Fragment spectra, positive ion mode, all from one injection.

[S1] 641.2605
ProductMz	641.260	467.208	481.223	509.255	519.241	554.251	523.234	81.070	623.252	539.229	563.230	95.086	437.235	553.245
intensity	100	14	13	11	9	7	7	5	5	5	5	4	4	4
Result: Likely formula C35H36N4O8 ([M+H]+, ion C35H37N4O8+). Likely class: Tetrapyrroles and derivatives. CE 27.5.
Annotated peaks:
  m/z 81.070 C6H9+
  m/z 95.086 C7H11+
  m/z 437.235 C28H29N4O+
  m/z 539.229 C31H31N4O5+
  m/z 553.245 C32H33N4O5+
  m/z 563.230 C33H31N4O5+
  m/z 623.252 C35H35N4O7+
  m/z 641.260 C35H37N4O8+ precursor

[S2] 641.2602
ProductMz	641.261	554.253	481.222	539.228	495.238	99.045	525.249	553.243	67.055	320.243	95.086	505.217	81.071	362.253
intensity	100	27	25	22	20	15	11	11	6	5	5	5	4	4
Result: Tentative composition C35H37N4O8+. CE 27.5.
Annotated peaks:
  m/z 67.055 C5H7+
  m/z 81.071 C6H9+
  m/z 95.086 C7H11+
  m/z 99.045 C5H7O2+
  m/z 481.222 C28H33O7+
  m/z 539.228 C31H31N4O5+
  m/z 641.261 C35H37N4O8+ precursor

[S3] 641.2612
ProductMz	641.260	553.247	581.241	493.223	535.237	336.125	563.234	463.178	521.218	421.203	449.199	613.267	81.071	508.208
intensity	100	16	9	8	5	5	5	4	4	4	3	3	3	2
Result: Tentative composition C35H37N4O8+. CE 27.5.
Annotated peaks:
  m/z 81.071 C6H9+
  m/z 336.125 C23H16N2O+•
  m/z 449.199 C28H25N4O2+
  m/z 463.178 C28H23N4O3+
  m/z 508.208 C27H30N3O7+
  m/z 535.237 C34H33NO5+•
  m/z 581.241 C33H33N4O6+
  m/z 613.267 C34H37N4O7+
  m/z 641.260 C35H37N4O8+ precursor

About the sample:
Organism listed for the study: Coptis chinensis
Instrument: Q Exactive
Title: Reference metabolome of Coptis chinensis, several tissues, redundant spectra removed
